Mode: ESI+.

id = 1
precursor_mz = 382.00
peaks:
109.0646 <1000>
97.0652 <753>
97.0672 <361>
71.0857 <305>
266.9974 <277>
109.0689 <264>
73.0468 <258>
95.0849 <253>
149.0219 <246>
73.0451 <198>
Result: Fragments with one fitting formula: 109.0646 C7H9O+, 97.0652 C6H9O+, 71.0857 C5H11+. It comes off at 890 s.

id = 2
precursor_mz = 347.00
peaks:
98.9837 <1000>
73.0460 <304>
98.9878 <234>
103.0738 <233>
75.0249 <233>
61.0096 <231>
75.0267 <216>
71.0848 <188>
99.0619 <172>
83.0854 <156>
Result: Fragments with one fitting formula: 83.0854 C6H11+. It comes off at 890 s.

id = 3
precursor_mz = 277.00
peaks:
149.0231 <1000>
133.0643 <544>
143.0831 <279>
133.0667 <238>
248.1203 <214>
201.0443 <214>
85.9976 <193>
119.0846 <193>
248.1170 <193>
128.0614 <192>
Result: Fragments with one fitting formula: 149.0231 C8H5O3+. Commonly read as 149.0231 (phthalate), though other structures fit. It comes off at 890 s.

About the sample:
Organism listed for the study: Water
Study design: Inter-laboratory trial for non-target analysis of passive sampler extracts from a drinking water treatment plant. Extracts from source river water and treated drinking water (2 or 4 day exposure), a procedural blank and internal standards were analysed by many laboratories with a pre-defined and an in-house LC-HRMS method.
Material: drinking water passive sampler extract
Method: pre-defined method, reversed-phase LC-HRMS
